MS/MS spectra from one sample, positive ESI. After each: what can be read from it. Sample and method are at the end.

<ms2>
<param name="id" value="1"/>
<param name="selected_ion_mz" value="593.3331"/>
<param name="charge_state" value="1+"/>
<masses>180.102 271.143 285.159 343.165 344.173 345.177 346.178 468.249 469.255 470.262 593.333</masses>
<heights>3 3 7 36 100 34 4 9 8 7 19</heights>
<ann>"" "" "C17H21N2O2+" "C19H23N2O4+" "C19H24N2O4+•" "" "" "C26H34N3O5+ (loss of C7H11NO)" "" "C26H36N3O5+ (loss of C7H9NO)" "precursor"</ann>
</ms2>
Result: C33H45N4O6+; most likely C33H44N4O6 as [M+H]+. No structure assigned. Likely class: Tetrapyrroles and derivatives. (p = 0.73). tR 3.2 min.
Candidates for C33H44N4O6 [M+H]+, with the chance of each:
- CCC1=C(C)C(Cc2[nH]c(C=C3N=C(CC4NC(=O)C(C)C4CC)C(C)=C3CCC(=O)O)c(CCC(=O)O)c2C)NC1=O (in silico) (16%)
- other (84%)

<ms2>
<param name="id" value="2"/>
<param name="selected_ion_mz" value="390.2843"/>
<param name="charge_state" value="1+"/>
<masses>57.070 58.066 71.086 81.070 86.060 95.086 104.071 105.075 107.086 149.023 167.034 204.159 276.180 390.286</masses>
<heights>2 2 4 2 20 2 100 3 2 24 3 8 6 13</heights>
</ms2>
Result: Formula candidates: C20H40NO6+ (93% of fragment height). Under C20H40NO6+: assigned ions: 276.180 C13H26NO5+, 204.159 C10H22NO3+, 149.023 C8H5O3+, 71.086 C5H11+. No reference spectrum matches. tR 3.2 min.

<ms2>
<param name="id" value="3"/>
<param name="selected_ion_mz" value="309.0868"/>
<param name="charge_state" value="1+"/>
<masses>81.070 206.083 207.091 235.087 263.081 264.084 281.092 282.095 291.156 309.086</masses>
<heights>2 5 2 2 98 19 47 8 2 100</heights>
<ann>"" "" "" "" "C16H11N2O2+ (loss of CH2O2)" "" "C16H13N2O3+ (loss of CO)" "" "" "precursor"</ann>
</ms2>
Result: Likely Flazin, O=C(O)c1cc2c([nH]c3ccccc32)c(-c2ccc(CO)o2)n1 (C17H12N2O4, [M+H]+). Likely class: Harmala alkaloids. (p = 0.80). tR 3.3 min.
Candidates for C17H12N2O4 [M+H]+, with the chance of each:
- Flazin, O=C(O)c1cc2c([nH]c3ccccc32)c(-c2ccc(CO)o2)n1 (80%)
- other (20%)

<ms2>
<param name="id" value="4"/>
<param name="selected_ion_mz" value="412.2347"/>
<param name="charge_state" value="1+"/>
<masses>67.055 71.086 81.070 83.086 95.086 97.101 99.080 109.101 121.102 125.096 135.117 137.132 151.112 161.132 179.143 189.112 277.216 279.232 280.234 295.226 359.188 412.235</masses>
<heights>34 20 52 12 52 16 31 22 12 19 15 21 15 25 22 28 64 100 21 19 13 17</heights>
<ann>"C5H7+" "C5H11+" "C6H9+" "C6H11+" "C7H11+" "C7H13+" "C6H11O+" "C8H13+" "C9H13+" "C8H13O+" "C10H15+" "C10H17+" "C10H15O+" "C12H17+" "C12H19O+" "C9H17O4+" "" "" "" "" "C18H31O5S+ (loss of 2 H2O + NH3)" "precursor"</ann>
</ms2>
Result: C18H38NO7S+; most likely C18H34O7S as [M+NH4]+. No structure assigned. (p = 0.85). tR 3.3 min.

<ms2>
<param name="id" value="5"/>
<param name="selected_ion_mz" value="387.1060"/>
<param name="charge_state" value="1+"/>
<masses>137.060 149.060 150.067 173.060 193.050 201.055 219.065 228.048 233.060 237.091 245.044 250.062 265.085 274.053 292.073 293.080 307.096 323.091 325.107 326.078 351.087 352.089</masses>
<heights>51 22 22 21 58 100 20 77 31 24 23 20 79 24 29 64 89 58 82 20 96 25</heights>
<ann>"C8H9O2+" "C9H9O2+" "C9H10O2+•" "C11H9O2+" "C10H9O4+ (loss of C10H10O4)" "C12H9O3+ (loss of C8H10O5)" "C12H11O4+ (loss of C8H8O4)" "" "C16H9O2+ (loss of C4H10O6)" "C16H13O2+ (loss of C4H6O6)" "C13H9O5+ (loss of C7H10O3)" "C16H10O3+•" "C17H13O3+ (loss of C3H6O5)" "" "C18H12O4+•" "C18H13O4+ (loss of C2H6O4)" "C19H15O4+ (loss of CH4O4)" "C19H15O5+ (loss of CH2O2 + H2O)" "C19H17O5+ (loss of CH2O3)" "C18H14O6+•" "C20H15O6+ (loss of 2 H2O)" ""</ann>
</ms2>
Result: [M+H]+ of C20H18O8; a weak lead is DCA-CC, COc1cc(C2Oc3c(OC)cc(C=CC(=O)O)cc3C2C(=O)O)ccc1O or something close to it. (p = 0.68). tR 3.3 min.
Candidates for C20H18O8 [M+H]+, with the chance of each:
- DCA-CC, COc1cc(C2Oc3c(OC)cc(C=CC(=O)O)cc3C2C(=O)O)ccc1O (15%)
- COc1cc(C=C(C(=O)O)C(=Cc2ccc(O)c(OC)c2)C(=O)O)ccc1O (12%)
- other (73%)

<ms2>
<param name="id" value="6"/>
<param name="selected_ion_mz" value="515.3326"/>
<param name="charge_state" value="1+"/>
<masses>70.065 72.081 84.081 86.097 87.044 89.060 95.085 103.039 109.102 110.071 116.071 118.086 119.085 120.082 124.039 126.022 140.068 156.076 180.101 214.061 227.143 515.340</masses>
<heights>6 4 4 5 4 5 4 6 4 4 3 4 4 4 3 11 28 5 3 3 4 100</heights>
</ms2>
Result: Low-mass fragments fit 156.076 C6H10N3O2+, 120.082 C8H10N+, 119.085 C9H11+, 118.086 C5H12NO2+, 116.071 C5H10NO2+, 109.102 C8H13+, 103.039 C4H7O3+, 95.085 C7H11+, 89.060 C4H9O2+, 87.044 C4H7O2+, 86.097 C5H12N+, 84.081 C5H10N+, 72.081 C4H10N+, 70.065 C4H8N+. Possible markers: 89.060 (polyethylene glycol unit), 86.097 (leucine or isoleucine immonium), 70.065 (proline immonium). Formula: undetermined. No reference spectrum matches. tR 3.3 min.

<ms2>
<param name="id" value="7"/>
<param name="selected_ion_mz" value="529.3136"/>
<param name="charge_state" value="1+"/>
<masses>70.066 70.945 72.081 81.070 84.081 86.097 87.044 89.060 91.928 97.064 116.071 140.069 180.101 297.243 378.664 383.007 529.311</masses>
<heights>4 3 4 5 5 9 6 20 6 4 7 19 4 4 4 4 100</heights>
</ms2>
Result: Low-mass fragments fit 116.071 C5H10NO2+, 89.060 C4H9O2+, 87.044 C4H7O2+, 86.097 C5H12N+, 84.081 C5H10N+, 81.070 C6H9+, 72.081 C4H10N+, 70.066 C4H8N+. Possible markers: 89.060 (polyethylene glycol unit), 86.097 (leucine or isoleucine immonium), 84.081 (lysine or pipecolate immonium). Formula: undetermined. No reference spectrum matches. tR 3.3 min.

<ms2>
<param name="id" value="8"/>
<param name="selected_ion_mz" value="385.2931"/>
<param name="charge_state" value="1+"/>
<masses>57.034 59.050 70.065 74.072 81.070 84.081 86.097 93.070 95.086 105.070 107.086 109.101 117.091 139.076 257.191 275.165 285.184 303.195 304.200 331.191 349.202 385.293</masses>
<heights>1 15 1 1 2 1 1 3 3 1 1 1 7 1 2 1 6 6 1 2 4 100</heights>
<ann>"C3H5O+" "C3H7O+" "" "" "C6H9+" "" "" "C7H9+" "C7H11+" "C8H9+" "C8H11+" "C8H13+" "C6H13O2+" "C8H11O2+" "" "" "" "" "" "" "" "precursor"</ann>
</ms2>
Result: C20H42NaO5+; most likely C20H42O5 as [M+Na]+. No structure assigned. This ion alone may not settle the call. (p = 0.79). tR 3.3 min.

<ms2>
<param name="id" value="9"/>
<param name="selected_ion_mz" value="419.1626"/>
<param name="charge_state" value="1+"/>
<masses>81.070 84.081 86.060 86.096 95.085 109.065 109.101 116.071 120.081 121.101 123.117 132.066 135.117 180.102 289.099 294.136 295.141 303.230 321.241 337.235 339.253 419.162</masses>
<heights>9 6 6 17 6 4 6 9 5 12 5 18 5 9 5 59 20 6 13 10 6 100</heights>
<ann>"C6H9+" "C5H10N+" "C4H8NO+" "C5H12N+" "C7H11+" "C7H9O+" "C8H13+" "C5H10NO2+" "C8H10N+" "C9H13+" "C9H15+" "C5H10NO3+" "C10H15+" "C10H14NO2+" "C13H18N2NaO2S+ (loss of C6H10O3)" "C12H24NO5S+ (loss of C7H4NNa)" "" "" "" "" "" "precursor"</ann>
</ms2>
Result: Ion formula probably C19H28N2NaO5S+. This ion alone may not settle the call. (p = 0.52). tR 3.3 min.

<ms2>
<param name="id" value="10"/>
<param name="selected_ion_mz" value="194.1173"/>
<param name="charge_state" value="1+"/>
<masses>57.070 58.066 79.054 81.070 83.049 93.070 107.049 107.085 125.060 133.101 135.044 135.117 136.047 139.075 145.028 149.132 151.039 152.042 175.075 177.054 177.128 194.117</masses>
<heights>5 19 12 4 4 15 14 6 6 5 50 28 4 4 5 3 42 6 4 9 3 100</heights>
<ann>"C4H9+ (loss of C7H7NO2)" "C3H8N+ (loss of C8H8O2)" "C6H7+ (loss of C5H9NO2)" "C6H9+ (loss of C5H7NO2)" "C5H7O+ (loss of C6H9NO)" "C7H9+ (loss of C4H7NO2)" "C7H7O+ (loss of C4H9NO)" "C8H11+ (loss of C3H5NO2)" "C7H9O2+ (loss of C4H7N)" "C10H13+ (loss of CH3NO2)" "C8H7O2+ (loss of C3H9N)" "C10H15+ (loss of CHNO2)" "" "C8H11O2+ (loss of C3H5N)" "" "" "" "" "" "" "" "precursor"</ann>
</ms2>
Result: C11H16NO2+; most likely C11H15NO2 as [M+H]+. No structure assigned. (p = 0.80). tR 3.3 min.

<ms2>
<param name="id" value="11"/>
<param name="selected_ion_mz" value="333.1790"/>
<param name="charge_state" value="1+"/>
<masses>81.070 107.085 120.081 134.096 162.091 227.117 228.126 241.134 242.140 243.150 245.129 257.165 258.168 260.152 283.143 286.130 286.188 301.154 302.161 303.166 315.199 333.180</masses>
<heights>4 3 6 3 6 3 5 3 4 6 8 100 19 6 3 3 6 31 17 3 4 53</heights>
<ann>"" "" "C8H10N+" "" "C10H12NO+ (loss of C8H13NO3)" "" "" "" "" "C15H19N2O+ (loss of C3H6O3)" "C14H17N2O2+ (loss of C4H8O2)" "C16H21N2O+ (loss of C2H4O3)" "" "" "" "" "" "C17H21N2O3+ (loss of CH4O)" "C17H22N2O3+•" "" "" "precursor"</ann>
</ms2>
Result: C18H25N2O4+; most likely C18H24N2O4 as [M+H]+. No structure assigned. This scan alone may not settle the call. (p = 0.80). tR 3.3 min.

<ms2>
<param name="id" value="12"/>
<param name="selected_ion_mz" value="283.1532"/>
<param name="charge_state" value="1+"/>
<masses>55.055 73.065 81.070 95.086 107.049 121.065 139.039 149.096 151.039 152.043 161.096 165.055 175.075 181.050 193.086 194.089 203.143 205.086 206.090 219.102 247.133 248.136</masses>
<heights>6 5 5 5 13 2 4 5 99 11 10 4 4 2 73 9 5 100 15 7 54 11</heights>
<ann>"C4H7+" "C4H9O+" "C6H9+" "C7H11+ (loss of C8H12O5)" "C7H7O+ (loss of C8H16O4)" "" "C7H7O3+ (loss of C8H16O2)" "C10H13O+ (loss of C5H10O4)" "C8H7O3+ (loss of C7H16O2)" "" "C11H13O+ (loss of C4H10O4)" "C9H9O3+ (loss of C6H14O2)" "" "" "C11H13O3+ (loss of C4H10O2)" "" "C14H19O+ (loss of CH4O4)" "C12H13O3+ (loss of C3H10O2)" "" "C13H15O3+ (loss of C2H8O2)" "C15H19O3+ (loss of 2 H2O)" ""</ann>
</ms2>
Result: C15H23O5+; most likely C15H22O5 as [M+H]+. No structure assigned. (p = 0.88). tR 3.3 min.

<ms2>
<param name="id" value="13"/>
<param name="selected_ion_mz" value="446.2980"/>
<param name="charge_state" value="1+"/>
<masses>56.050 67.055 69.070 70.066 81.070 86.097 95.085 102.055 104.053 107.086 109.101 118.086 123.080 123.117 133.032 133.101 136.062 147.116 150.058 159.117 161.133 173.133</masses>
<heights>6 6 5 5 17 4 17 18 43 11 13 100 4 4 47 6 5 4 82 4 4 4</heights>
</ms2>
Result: Low-mass fragments fit 133.101 C10H13+, 118.086 C5H12NO2+, 109.101 C8H13+, 107.086 C8H11+, 102.055 C4H8NO2+, 95.085 C7H11+, 81.070 C6H9+, 69.070 C5H9+, 67.055 C5H7+, 56.050 C3H6N+. Formula: undetermined. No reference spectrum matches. tR 3.3 min.

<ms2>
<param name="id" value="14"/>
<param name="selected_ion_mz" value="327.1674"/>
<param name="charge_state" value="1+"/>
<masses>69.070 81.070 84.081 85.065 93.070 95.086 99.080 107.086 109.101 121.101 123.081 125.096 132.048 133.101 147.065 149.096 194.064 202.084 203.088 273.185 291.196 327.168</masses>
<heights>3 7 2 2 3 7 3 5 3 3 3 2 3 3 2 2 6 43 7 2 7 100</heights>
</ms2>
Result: Low-mass fragments fit 149.096 C10H13O+, 133.101 C10H13+, 123.081 C8H11O+, 121.101 C9H13+, 109.101 C8H13+, 107.086 C8H11+, 95.086 C7H11+, 93.070 C7H9+, 81.070 C6H9+, 69.070 C5H9+. Formula: undetermined. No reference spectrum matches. tR 3.4 min.

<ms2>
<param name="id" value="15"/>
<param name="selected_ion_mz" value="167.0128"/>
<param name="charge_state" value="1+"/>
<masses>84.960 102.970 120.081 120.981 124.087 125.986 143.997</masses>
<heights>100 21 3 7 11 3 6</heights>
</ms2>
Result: Reads as calcium adduct ion (CaC5H7N2O2+). (p = 0.86). tR 3.4 min.

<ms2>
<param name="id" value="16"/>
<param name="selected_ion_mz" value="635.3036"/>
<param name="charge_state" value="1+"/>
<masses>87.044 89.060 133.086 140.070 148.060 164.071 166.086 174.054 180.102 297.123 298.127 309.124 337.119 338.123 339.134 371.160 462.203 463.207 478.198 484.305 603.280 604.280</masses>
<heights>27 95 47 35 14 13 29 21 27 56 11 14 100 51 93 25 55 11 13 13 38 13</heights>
<ann>"C4H7O2+" "" "" "C7H10NO2+" "C5H10NO4+" "C9H10NO2+" "C9H12NO2+" "C10H8NO2+" "C10H14NO2+" "C17H17N2O3+" "" "C18H17N2O3+" "C19H17N2O4+" "C16H20NO7+" "C19H19N2O4+" "C20H23N2O5+" "C26H28N3O5+ (loss of C8H15NO3)" "" "C26H28N3O6+ (loss of C8H15NO2)" "" "C33H39N4O7+ (loss of CH4O)" ""</ann>
</ms2>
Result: C34H43N4O8+; most likely C34H42N4O8 as [M+H]+. No structure assigned. Likely class: Tetrapyrroles and derivatives. (p = 0.87). tR 3.4 min.
Candidates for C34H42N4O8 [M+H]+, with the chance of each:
- CCC1=C(C)C(Cc2[nH]c(C3c4[nH]c(CC5NC(=O)C(C)=C5CCO)c(C)c4C(=O)C3C(=O)OC)c(CCC(=O)O)c2C)NC1=O (in silico) (12%)
- other (88%)

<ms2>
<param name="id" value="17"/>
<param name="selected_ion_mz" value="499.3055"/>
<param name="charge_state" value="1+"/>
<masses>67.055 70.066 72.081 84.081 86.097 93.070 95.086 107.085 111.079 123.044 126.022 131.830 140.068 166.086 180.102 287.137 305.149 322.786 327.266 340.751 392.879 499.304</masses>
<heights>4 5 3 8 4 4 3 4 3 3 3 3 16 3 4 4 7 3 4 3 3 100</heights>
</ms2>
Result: Low-mass fragments fit 107.085 C8H11+, 95.086 C7H11+, 93.070 C7H9+, 86.097 C5H12N+, 84.081 C5H10N+, 72.081 C4H10N+, 70.066 C4H8N+, 67.055 C5H7+. Possible markers: 86.097 (leucine or isoleucine immonium), 84.081 (lysine or pipecolate immonium), 70.066 (proline immonium). Formula: undetermined. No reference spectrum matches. tR 3.4 min.

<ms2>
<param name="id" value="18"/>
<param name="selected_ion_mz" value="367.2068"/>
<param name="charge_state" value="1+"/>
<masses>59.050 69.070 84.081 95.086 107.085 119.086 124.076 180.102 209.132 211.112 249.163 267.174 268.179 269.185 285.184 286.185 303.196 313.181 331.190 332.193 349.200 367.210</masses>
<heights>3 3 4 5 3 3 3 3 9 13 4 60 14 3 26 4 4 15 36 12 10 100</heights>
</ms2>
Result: Ion formula probably C18H32NaO6+. This scan alone may not settle the call. tR 3.4 min.

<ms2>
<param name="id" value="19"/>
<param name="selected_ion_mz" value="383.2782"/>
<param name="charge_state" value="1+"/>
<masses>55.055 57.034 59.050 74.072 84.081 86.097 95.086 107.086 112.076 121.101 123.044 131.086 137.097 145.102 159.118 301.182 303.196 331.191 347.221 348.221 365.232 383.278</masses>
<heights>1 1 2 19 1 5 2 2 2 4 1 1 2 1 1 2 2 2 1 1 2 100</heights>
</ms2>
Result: Low-mass fragments fit 145.102 C11H13+, 137.097 C9H13O+, 131.086 C10H11+, 121.101 C9H13+, 112.076 C6H10NO+, 107.086 C8H11+, 95.086 C7H11+, 86.097 C5H12N+, 84.081 C5H10N+, 74.072 C2H8N3+, 59.050 C3H7O+, 57.034 C3H5O+, 55.055 C4H7+. Possible markers: 86.097 (leucine or isoleucine immonium). Formula: undetermined. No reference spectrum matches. tR 3.4 min.

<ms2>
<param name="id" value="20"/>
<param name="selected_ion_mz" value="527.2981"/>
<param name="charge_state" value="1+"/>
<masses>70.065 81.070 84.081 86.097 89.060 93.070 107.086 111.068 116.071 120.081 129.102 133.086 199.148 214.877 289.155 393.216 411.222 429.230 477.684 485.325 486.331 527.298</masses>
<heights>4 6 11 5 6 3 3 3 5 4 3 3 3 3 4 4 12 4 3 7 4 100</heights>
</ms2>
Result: Low-mass fragments fit 133.086 C6H13O3+, 120.081 C8H10N+, 116.071 C5H10NO2+, 107.086 C8H11+, 93.070 C7H9+, 89.060 C4H9O2+, 86.097 C5H12N+, 84.081 C5H10N+, 81.070 C6H9+, 70.065 C4H8N+. Possible markers: 133.086 (polyethylene glycol unit), 120.081 (phenylalanine immonium), 89.060 (polyethylene glycol unit). Formula: undetermined. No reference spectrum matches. tR 3.4 min.

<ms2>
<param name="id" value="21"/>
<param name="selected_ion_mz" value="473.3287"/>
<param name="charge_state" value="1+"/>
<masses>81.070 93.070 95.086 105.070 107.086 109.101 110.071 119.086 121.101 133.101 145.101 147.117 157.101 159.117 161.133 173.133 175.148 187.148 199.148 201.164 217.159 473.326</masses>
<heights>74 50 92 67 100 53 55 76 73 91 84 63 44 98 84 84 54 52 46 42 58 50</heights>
<ann>"C6H9+" "C7H9+" "C7H11+" "C8H9+" "C8H11+" "C8H13+" "" "C9H11+" "C9H13+" "C10H13+" "C11H13+" "C11H15+" "C12H13+" "C12H15+" "C12H17+" "C13H17+" "C13H19+" "C14H19+" "C15H19+" "C15H21+" "C15H21O+" "precursor"</ann>
</ms2>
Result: C29H45O5+; most likely C29H44O5 as [M+H]+. No structure assigned. (p = 0.90). tR 3.4 min.

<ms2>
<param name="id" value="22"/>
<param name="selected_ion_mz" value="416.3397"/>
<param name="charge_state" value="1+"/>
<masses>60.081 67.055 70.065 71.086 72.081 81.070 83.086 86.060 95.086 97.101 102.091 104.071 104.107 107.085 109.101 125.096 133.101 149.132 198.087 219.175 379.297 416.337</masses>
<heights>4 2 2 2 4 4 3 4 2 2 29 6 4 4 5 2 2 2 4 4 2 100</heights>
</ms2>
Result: Low-mass fragments fit 149.132 C11H17+, 133.101 C10H13+, 109.101 C8H13+, 107.085 C8H11+, 104.107 C5H14NO+, 104.071 C4H10NO2+, 97.101 C7H13+, 95.086 C7H11+, 86.060 C4H8NO+, 83.086 C6H11+, 81.070 C6H9+, 72.081 C4H10N+, 71.086 C5H11+, 70.065 C4H8N+, 67.055 C5H7+, 60.081 C3H10N+. Possible markers: 104.107 (choline). Formula: undetermined. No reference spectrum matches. tR 3.4 min.

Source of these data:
Species: Mus musculus
Acquired on: Q Exactive
Study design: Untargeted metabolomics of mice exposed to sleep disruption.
Preparation in this study: C18 reversed-phase UHPLC with Thermo Q Exactive, positive polarity LC-MS/MS.
Treatment: sleep disruption (group not specified)
Method: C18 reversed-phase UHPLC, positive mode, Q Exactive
Strain: C57BL/6N
Study: ONR MouseStudy
Keywords: Sleep disruption
MassIVE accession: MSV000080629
